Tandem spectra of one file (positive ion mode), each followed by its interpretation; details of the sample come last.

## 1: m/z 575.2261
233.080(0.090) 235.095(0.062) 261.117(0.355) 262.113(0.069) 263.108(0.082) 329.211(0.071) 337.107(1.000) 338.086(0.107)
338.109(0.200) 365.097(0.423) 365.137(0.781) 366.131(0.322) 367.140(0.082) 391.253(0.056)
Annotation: C31H36NaO9+; most likely C31H36O9 as [M+Na]+. No structure assigned. A better scan would help confirm this. (p = 0.73). tR 5.5 min.

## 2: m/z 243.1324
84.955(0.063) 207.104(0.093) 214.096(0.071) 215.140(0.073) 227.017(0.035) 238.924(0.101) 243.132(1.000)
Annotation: Best ion formula, uncertain: C14H20NaO2+. Another ion of the same compound would help confirm this. tR 5.7 min.

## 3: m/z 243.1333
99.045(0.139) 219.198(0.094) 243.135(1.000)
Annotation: Best ion formula, uncertain: C14H20NaO2+. Another ion of the same compound would help confirm this. (p = 0.88). tR 5.7 min.

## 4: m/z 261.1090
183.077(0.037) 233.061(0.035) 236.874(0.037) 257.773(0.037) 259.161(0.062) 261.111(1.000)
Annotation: Best ion formula, uncertain: C13H18NaO4+. Another ion of the same compound would help confirm this. tR 5.8 min.

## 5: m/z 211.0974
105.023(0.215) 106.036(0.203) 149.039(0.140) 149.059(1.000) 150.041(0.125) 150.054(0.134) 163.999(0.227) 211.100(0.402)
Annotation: The ion is C11H15O4+. A better scan would help confirm this. tR 5.9 min.

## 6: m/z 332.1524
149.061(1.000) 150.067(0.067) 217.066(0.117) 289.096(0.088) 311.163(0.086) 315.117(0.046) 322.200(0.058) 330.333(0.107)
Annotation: Best ion formula, uncertain: C18H22NO5+. A better scan would help confirm this. (p = 0.87). tR 5.9 min.

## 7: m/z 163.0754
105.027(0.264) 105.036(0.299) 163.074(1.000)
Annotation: The ion is C10H11O2+. A better scan would help confirm this. tR 6.0 min.

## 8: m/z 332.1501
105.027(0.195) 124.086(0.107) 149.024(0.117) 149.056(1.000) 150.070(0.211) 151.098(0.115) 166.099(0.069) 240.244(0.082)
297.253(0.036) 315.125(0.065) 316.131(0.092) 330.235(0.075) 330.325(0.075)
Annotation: The ion is C18H22NO5+. A better scan would help confirm this. Some main peaks are unassigned, so the spectrum may be mixed. tR 6.0 min.

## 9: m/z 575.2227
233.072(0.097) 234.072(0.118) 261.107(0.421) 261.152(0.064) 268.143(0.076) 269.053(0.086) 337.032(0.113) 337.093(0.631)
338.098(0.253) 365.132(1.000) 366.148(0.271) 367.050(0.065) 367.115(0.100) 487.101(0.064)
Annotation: C31H36NaO9+; most likely C31H36O9 as [M+Na]+. No structure assigned. A better scan would help confirm this. (p = 0.73). tR 6.1 min.

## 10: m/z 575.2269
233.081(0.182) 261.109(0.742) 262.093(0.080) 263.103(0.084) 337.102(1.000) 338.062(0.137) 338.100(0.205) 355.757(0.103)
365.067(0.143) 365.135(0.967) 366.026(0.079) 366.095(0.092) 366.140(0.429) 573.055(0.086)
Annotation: C31H36NaO9+; most likely C31H36O9 as [M+Na]+. No structure assigned. A better scan would help confirm this. (p = 0.74). tR 6.2 min.

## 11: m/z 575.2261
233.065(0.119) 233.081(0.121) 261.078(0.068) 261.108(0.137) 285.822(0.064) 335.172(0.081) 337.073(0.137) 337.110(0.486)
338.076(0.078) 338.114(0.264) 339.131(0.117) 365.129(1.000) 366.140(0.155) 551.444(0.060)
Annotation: C31H36NaO9+; most likely C31H36O9 as [M+Na]+. No structure assigned. (p = 0.76). tR 6.2 min.

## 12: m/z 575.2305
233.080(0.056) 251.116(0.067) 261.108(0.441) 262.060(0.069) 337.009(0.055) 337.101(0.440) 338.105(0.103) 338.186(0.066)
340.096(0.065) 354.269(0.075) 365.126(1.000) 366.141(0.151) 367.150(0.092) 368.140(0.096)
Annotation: Best ion formula, uncertain: C31H36NaO9+. A better scan would help confirm this. (p = 0.71). tR 6.3 min.

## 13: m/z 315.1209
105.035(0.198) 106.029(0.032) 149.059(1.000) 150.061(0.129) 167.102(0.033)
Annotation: Likely Diethylene glycol dibenzoate, O=C(OCCOCCOC(=O)c1ccccc1)c1ccccc1 (C18H18O5, [M+H]+). A better scan would help confirm this. (p = 0.86). tR 6.4 min.
Ranked candidates for C18H18O5 [M+H]+: Diethylene glycol dibenzoate, O=C(OCCOCCOC(=O)c1ccccc1)c1ccccc1 (0.86) | not listed (0.14)

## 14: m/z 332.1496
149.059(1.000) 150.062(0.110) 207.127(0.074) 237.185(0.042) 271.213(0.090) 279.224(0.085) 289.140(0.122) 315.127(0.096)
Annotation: Best ion formula, uncertain: C18H22NO5+. (p = 0.77). tR 6.5 min.
Ranked candidates for C18H18O5 [M+NH4]+: Diethylene glycol dibenzoate, O=C(OCCOCCOC(=O)c1ccccc1)c1ccccc1 (0.36) | not listed (0.64)

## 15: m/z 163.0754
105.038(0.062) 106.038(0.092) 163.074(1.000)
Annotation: The ion is C10H11O2+. A better scan would help confirm this. tR 6.5 min.

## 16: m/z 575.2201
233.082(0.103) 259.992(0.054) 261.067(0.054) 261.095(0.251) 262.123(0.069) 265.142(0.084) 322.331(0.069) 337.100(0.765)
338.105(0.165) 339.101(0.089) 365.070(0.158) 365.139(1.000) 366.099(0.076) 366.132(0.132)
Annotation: C31H36NaO9+; most likely C31H36O9 as [M+Na]+. No structure assigned. (p = 0.73). tR 6.5 min.

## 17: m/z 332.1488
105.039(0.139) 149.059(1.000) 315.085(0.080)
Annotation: Best ion formula, uncertain: C18H22NO5+. (p = 0.89). tR 6.5 min.

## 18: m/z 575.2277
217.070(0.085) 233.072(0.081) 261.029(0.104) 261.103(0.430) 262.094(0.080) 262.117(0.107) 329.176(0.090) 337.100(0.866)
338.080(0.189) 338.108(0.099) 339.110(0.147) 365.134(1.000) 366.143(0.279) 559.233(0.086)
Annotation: C31H36NaO9+; most likely C31H36O9 as [M+Na]+. No structure assigned. (p = 0.76). tR 6.8 min.

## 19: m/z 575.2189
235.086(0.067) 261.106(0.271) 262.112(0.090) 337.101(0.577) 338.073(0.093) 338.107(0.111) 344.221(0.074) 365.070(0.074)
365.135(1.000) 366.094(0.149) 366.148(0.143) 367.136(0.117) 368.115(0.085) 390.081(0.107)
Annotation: C31H36NaO9+; most likely C31H36O9 as [M+Na]+. No structure assigned. (p = 0.74). tR 6.8 min.

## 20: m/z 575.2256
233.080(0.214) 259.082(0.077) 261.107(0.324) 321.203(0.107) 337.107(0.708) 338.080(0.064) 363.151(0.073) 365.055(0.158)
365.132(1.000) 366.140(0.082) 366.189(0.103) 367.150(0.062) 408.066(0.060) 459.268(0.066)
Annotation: C31H36NaO9+; most likely C31H36O9 as [M+Na]+. No structure assigned. A better scan would help confirm this. (p = 0.74). tR 6.9 min.

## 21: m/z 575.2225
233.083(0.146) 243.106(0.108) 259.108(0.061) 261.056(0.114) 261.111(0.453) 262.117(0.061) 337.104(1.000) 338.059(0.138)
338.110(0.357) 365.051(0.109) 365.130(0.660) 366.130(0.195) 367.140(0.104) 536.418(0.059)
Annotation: C31H36NaO9+; most likely C31H36O9 as [M+Na]+. No structure assigned. (p = 0.76). tR 6.9 min.

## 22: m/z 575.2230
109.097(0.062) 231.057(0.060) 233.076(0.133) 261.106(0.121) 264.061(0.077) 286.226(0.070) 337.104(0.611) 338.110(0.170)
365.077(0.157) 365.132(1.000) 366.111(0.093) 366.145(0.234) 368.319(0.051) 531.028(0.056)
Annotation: C31H36NaO9+; most likely C31H36O9 as [M+Na]+. No structure assigned. (p = 0.76). tR 7.0 min.

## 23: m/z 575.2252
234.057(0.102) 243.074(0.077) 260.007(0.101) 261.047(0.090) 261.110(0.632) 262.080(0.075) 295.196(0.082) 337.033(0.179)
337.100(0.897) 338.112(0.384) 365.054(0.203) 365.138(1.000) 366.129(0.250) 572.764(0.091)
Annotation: C31H36NaO9+; most likely C31H36O9 as [M+Na]+. No structure assigned. A better scan would help confirm this. (p = 0.74). tR 7.0 min.

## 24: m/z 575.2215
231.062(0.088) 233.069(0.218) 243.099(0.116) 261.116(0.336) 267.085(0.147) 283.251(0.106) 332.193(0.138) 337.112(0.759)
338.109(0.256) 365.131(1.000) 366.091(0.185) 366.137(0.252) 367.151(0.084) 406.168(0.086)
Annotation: Best ion formula, uncertain: C31H36NaO9+. A better scan would help confirm this. Some main peaks are unassigned, so the spectrum may be mixed. tR 7.2 min.

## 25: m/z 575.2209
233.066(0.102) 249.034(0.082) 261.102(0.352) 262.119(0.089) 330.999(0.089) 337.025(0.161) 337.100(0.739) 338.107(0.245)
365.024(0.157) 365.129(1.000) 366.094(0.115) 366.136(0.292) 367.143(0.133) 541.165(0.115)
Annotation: Best ion formula, uncertain: C31H36NaO9+. A better scan would help confirm this. Some main peaks are unassigned, so the spectrum may be mixed. tR 7.2 min.

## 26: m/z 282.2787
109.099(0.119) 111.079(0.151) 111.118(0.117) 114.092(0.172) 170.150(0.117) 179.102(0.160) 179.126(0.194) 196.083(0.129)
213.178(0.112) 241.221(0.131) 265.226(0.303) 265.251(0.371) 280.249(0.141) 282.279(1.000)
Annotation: Best ion formula, uncertain: C18H36NO+. tR 7.2 min.

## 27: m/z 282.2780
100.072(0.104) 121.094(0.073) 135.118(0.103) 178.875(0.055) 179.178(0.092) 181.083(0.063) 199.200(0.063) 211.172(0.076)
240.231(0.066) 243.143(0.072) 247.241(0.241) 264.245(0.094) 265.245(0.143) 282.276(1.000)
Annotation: The ion is C18H36NO+. A better scan would help confirm this. tR 7.2 min.

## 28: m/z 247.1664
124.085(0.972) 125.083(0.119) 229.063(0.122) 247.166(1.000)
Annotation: The ion is C12H19N6+. A better scan would help confirm this. tR 7.4 min.

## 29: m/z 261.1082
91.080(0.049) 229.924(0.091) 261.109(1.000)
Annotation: Best ion formula, uncertain: C13H18NaO4+. A better scan would help confirm this. tR 7.5 min.

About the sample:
Source given for the study: environmental samples
Instrument: maXis
Setting: semi-arid steppe facility
Method: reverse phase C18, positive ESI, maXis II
Treatment: cadaver decomposition
Material: soil swab near human cadaver
Study: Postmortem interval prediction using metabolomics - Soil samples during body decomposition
